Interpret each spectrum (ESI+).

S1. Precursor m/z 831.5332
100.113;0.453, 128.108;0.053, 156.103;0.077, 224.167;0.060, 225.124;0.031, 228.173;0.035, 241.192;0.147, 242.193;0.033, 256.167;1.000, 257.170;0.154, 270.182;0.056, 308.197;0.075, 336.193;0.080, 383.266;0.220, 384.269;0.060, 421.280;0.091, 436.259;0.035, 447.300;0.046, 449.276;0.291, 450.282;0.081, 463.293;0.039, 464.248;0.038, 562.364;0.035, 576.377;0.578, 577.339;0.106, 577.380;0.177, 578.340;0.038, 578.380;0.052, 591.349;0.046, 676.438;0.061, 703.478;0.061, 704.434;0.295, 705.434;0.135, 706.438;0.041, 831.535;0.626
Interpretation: Low-mass fragments fit 128.108 C7H14NO+, 100.113 C6H14N+. No formula scored well. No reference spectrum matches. It comes off at 4.9 min.

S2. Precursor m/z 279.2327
67.055;0.283 [C5H7+], 79.055;0.181 [C6H7+], 81.071;1.000 [C6H9+], 82.074;0.062, 91.056;0.069, 93.071;0.202 [C7H9+], 95.086;0.988 [C7H11+], 96.089;0.062, 105.070;0.081 [C8H9+], 107.086;0.163 [C8H11+], 109.102;0.617 [C8H13+], 110.104;0.048, 117.070;0.036, 119.085;0.089 [C9H11+], 121.102;0.193 [C9H13+], 123.081;0.050 [C8H11O+], 123.118;0.253 [C9H15+], 131.086;0.145 [C10H11+], 133.102;0.104 [C10H13+], 135.116;0.149, 137.132;0.124 [C10H17+], 145.102;0.109 [C11H13+], 147.118;0.102 [C11H15+], 149.097;0.039, 149.134;0.097 [C11H17+], 151.112;0.037, 151.149;0.035, 159.117;0.076, 161.133;0.057 [C12H17+], 163.114;0.049, 163.149;0.050 [C12H19+], 173.134;0.105, 187.147;0.064, 209.154;0.034, 261.222;0.035, 279.233;0.137 [precursor]
Interpretation: Likely the lipid FA 18:3 (C18H30O2, [M+H]+). It comes off at 4.9 min.

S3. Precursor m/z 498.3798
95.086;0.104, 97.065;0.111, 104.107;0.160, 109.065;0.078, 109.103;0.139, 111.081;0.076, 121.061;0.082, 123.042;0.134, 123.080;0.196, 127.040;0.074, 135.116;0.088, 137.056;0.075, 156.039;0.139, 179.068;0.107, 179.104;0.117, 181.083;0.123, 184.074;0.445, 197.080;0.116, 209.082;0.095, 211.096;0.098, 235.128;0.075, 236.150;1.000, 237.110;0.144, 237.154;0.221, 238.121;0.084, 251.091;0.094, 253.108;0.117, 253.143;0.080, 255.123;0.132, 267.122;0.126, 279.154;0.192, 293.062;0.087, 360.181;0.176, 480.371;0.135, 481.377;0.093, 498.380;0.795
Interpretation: Mass differences fit H2O to 480.371. Low-mass fragments fit 127.040 C6H7O3+, 109.065 C7H9O+, 104.107 C5H14NO+, 95.086 C7H11+. No formula scored well. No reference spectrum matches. It comes off at 5.0 min.

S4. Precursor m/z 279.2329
67.055;0.304, 79.055;0.202 [C6H7+], 81.071;0.803 [C6H9+], 82.075;0.050, 91.055;0.159 [C7H7+], 93.071;0.250 [C7H9+], 95.086;1.000 [C7H11+], 96.090;0.087, 105.070;0.069 [C8H9+], 107.086;0.186 [C8H11+], 109.102;0.363 [C8H13+], 117.071;0.065 [C9H9+], 119.087;0.074 [C9H11+], 121.102;0.128 [C9H13+], 123.080;0.056 [C8H11O+], 123.118;0.130 [C9H15+], 131.086;0.208 [C10H11+], 132.089;0.037, 133.102;0.076 [C10H13+], 135.080;0.047, 135.118;0.158 [C10H15+], 137.133;0.097 [C10H17+], 145.101;0.087 [C11H13+], 147.119;0.064, 149.096;0.061 [C10H13O+], 149.133;0.131 [C11H17+], 151.148;0.050 [C11H19+], 159.118;0.093, 163.112;0.045 [C11H15O+], 173.133;0.112, 177.130;0.036, 187.149;0.043, 195.086;0.038, 224.129;0.245, 225.132;0.046, 279.231;0.073 [precursor]
Interpretation: Likely the lipid FA 18:3 (C18H30O2, [M+H]+). It comes off at 5.0 min.

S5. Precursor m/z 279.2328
67.056;0.250, 69.071;0.040, 77.040;0.036, 79.056;0.277, 81.071;0.887 [C6H9+], 82.075;0.081, 83.087;0.091, 91.055;0.131 [C7H7+], 93.070;0.264 [C7H9+], 94.075;0.042, 95.050;0.036, 95.086;1.000 [C7H11+], 96.090;0.073, 97.066;0.069, 105.072;0.133, 107.086;0.247 [C8H11+], 109.065;0.034, 109.102;0.288 [C8H13+], 117.072;0.041, 119.086;0.069 [C9H11+], 121.102;0.167 [C9H13+], 123.083;0.075, 123.119;0.099, 131.087;0.119 [C10H11+], 133.101;0.142 [C10H13+], 135.082;0.057 [C9H11O+], 135.116;0.166, 137.095;0.036, 137.135;0.059, 145.103;0.069 [C11H13+], 147.116;0.070, 149.132;0.084, 159.118;0.037, 163.149;0.043 [C12H19+], 173.133;0.118, 220.129;0.036
Interpretation: Likely the lipid FA 18:3 (C18H30O2, [M+H]+). It comes off at 5.1 min.

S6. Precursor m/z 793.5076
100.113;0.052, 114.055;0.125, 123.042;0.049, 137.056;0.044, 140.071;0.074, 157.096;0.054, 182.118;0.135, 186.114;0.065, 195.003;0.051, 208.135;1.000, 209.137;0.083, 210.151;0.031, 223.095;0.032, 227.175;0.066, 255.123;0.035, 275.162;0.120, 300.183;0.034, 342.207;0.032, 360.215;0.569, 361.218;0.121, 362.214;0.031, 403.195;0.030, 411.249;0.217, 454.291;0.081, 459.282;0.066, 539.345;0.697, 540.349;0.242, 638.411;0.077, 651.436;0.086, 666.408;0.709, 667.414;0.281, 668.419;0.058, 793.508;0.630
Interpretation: Low-mass fragments fit 140.071 C7H10NO2+, 114.055 C5H8NO2+, 100.113 C6H14N+. No formula scored well. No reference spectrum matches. It comes off at 5.1 min.

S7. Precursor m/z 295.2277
79.055;0.302 [C6H7+], 81.034;0.750 [C5H5O+], 81.071;0.511 [C6H9+], 83.049;0.194 [C5H7O+], 83.087;0.092 [C6H11+], 91.055;0.301 [C7H7+], 93.071;0.503 [C7H9+], 95.050;0.551 [C6H7O+], 95.086;0.300 [C7H11+], 97.065;0.128 [C6H9O+], 105.071;0.360 [C8H9+], 107.086;0.376 [C8H11+], 109.065;0.152 [C7H9O+], 109.101;0.242 [C8H13+], 111.081;0.083 [C7H11O+], 119.086;0.203 [C9H11+], 121.064;0.094, 121.101;0.147 [C9H13+], 123.079;0.106, 123.117;0.085 [C9H15+], 125.095;0.107, 129.070;0.108 [C10H9+], 131.087;0.086, 133.102;0.522 [C10H13+], 135.117;0.157 [C10H15+], 147.118;0.245 [C11H15+], 149.133;0.112 [C11H17+], 151.112;1.000 [C10H15O+], 152.116;0.088, 159.117;0.086 [C12H15+], 161.133;0.214 [C12H17+], 165.128;0.604 [C11H17O+], 175.147;0.087, 179.144;0.171 [C12H19O+], 249.221;0.164 [C17H29O+ loss of CH2O2], 277.217;0.273 [C18H29O2+ loss of H2O]
Interpretation: Likely the lipid FA 18:3;O (C18H30O3, [M+H]+). It comes off at 5.2 min.

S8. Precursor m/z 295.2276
67.055;0.174 [C5H7+], 79.055;0.375 [C6H7+], 81.035;0.957 [C5H5O+], 81.071;0.522 [C6H9+], 83.050;0.209 [C5H7O+], 91.055;0.262 [C7H7+], 93.070;0.392 [C7H9+], 95.050;0.629 [C6H7O+], 95.087;0.361 [C7H11+], 97.064;0.101 [C6H9O+], 97.102;0.098 [C7H13+], 105.047;0.100, 105.070;0.414 [C8H9+], 107.086;0.338 [C8H11+], 109.066;0.280 [C7H9O+], 109.102;0.189 [C8H13+], 111.081;0.091 [C7H11O+], 119.086;0.194 [C9H11+], 121.102;0.162 [C9H13+], 123.081;0.187 [C8H11O+], 123.117;0.114 [C9H15+], 125.096;0.180 [C8H13O+], 131.086;0.078 [C10H11+], 133.101;0.461 [C10H13+], 135.080;0.086 [C9H11O+], 135.116;0.082, 147.117;0.225 [C11H15+], 149.133;0.097 [C11H17+], 151.112;1.000 [C10H15O+], 152.116;0.097, 161.133;0.274 [C12H17+], 165.128;0.378 [C11H17O+], 179.147;0.123, 249.223;0.174 [C17H29O+ loss of CH2O2], 277.218;0.690 [C18H29O2+ loss of H2O], 278.220;0.190
Interpretation: A weak lead: FA 18:3;O, C18H30O3, [M+H]+. It comes off at 5.3 min.

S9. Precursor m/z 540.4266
102.092;0.082 [C5H12NO+], 123.117;0.151 [C9H15+], 283.265;0.302 [C18H35O2+], 284.268;0.061, 340.323;1.000 [C21H42NO2+], 341.326;0.248, 366.338;0.051 [C23H44NO2+], 540.427;0.246 [precursor]
Interpretation: C31H58NO6+; most likely C31H57NO6 as [M+H]+. No structure assigned. Class: Fatty Acyls. It comes off at 5.3 min.
Candidates for C31H57NO6 [M+H]+, with the chance of each: CCCCCCCCCCCCCCCC(=O)OCCN1C(C)(C)CC(OC(=O)CCC(=O)O)CC1(C)C (in silico), p=0.23; something else, p=0.77

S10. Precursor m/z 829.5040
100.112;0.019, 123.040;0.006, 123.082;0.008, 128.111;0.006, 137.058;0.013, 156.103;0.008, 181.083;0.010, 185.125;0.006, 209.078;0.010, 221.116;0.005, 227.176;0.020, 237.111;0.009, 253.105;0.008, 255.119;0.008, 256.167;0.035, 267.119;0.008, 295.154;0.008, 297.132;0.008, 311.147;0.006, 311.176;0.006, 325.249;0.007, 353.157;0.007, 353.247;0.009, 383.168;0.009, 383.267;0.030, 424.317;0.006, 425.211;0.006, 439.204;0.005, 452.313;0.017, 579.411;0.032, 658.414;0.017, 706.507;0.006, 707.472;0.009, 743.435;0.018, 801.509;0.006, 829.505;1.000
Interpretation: Mass differences fit CO to 801.509. Low-mass fragments fit 156.103 C8H14NO2+, 100.112 C6H14N+. No formula scored well. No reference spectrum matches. It comes off at 5.3 min.

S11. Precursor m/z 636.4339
97.065;0.112 [C6H9O+], 100.114;0.151, 113.059;0.117, 123.042;0.246, 123.083;0.102, 137.095;0.117 [C7H11N3+•], 139.075;0.193 [C8H11O2+], 156.101;0.156, 181.086;0.157 [C10H13O3+], 191.071;0.103 [C11H11O3+], 197.079;0.232, 203.138;0.214, 207.099;0.142 [C7H15N2O5+], 208.134;1.000 [C12H18NO2+], 209.081;0.121 [C11H13O4+], 209.136;0.102, 235.135;0.185, 237.112;0.153 [C11H15N3O3+•], 255.121;0.145 [C8H19N2O7+], 279.120;0.145 [C10H19N2O7+], 281.105;0.118 [C15H13N4O2+], 295.152;0.116 [C11H23N2O7+], 309.165;0.140 [C24H21+], 323.150;0.222, 325.160;0.100 [C24H21O+], 329.163;0.138 [C17H21N4O3+], 337.133;0.130, 341.156;0.159 [C24H21O2+], 348.210;0.104 [C24H28O2+•], 349.177;0.115 [C18H25N2O5+], 349.202;0.129, 353.163;0.145, 382.274;0.389 [C25H36NO2+], 383.266;0.161 [C19H35N4O4+], 509.335;0.270 [C26H45N4O6+], 636.438;0.245 [precursor]
Interpretation: C33H58N5O7+; most likely C33H57N5O7 as [M+H]+. No structure assigned. This scan alone may not settle the call. It comes off at 5.3 min.

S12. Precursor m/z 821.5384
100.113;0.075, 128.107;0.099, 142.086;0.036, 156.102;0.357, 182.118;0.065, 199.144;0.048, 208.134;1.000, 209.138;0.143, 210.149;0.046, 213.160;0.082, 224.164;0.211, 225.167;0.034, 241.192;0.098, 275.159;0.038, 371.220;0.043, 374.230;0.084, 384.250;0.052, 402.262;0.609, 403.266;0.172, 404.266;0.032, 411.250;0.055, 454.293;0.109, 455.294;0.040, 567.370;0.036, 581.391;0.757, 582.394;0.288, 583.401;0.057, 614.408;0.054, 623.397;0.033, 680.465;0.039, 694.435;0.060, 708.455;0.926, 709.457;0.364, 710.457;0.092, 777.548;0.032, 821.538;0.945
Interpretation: Low-mass fragments fit 156.102 C8H14NO2+, 100.113 C6H14N+. No formula scored well. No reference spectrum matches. It comes off at 5.4 min.

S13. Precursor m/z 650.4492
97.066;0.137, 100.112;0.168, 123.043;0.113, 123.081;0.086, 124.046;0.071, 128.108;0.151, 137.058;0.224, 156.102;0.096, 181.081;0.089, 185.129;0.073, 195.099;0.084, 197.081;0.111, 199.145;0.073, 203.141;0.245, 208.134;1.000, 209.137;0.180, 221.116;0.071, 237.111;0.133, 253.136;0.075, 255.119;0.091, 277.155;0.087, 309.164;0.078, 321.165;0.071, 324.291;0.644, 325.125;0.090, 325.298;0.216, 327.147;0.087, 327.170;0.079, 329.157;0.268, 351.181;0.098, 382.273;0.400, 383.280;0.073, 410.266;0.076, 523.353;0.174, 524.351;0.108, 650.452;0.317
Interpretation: Low-mass fragments fit 128.108 C7H14NO+, 123.081 C8H11O+. No formula scored well. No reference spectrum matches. It comes off at 5.5 min.

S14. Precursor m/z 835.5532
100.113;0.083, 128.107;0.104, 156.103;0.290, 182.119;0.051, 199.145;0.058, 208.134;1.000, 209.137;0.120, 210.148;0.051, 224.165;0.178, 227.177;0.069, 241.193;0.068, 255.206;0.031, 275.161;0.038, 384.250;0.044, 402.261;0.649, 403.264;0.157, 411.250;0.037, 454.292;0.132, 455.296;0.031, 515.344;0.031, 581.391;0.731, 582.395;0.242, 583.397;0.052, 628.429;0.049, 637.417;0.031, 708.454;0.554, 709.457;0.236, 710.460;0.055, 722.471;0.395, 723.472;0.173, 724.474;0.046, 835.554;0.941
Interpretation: Low-mass fragments fit 156.103 C8H14NO2+, 100.113 C6H14N+. No formula scored well. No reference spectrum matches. It comes off at 5.5 min.

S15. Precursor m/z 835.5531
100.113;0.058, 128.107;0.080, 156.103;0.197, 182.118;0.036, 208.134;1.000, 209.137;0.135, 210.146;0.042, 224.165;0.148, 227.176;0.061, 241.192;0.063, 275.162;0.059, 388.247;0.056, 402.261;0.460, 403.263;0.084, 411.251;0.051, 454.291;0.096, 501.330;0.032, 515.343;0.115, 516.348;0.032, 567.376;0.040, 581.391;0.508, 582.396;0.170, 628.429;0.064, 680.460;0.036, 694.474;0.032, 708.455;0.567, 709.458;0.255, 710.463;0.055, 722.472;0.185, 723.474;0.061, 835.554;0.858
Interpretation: Low-mass fragments fit 156.103 C8H14NO2+, 128.107 C7H14NO+, 100.113 C6H14N+. No formula scored well. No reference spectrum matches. It comes off at 5.6 min.

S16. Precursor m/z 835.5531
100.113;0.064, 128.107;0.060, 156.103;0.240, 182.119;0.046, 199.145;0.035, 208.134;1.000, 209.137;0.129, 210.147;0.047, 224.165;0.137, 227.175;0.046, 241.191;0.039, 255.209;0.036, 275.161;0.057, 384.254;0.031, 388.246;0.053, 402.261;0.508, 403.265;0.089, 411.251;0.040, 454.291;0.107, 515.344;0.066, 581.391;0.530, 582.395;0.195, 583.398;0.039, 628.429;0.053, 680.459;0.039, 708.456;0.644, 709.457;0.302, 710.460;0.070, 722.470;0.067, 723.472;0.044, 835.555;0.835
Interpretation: Low-mass fragments fit 156.103 C8H14NO2+, 128.107 C7H14NO+, 100.113 C6H14N+. No formula scored well. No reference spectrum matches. It comes off at 5.6 min.

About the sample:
Source: Pyrenochaeta gentianicola
Acquired on: impact HD
Preparation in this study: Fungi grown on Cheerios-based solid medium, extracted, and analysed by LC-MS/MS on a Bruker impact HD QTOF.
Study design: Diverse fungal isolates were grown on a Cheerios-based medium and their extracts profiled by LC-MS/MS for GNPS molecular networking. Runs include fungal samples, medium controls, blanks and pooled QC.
Medium: Cheerios-based medium
Material: fungal culture extract
Study: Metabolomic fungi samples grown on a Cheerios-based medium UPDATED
Tags: Metabolomic, fungi, Microbes, Cheerios
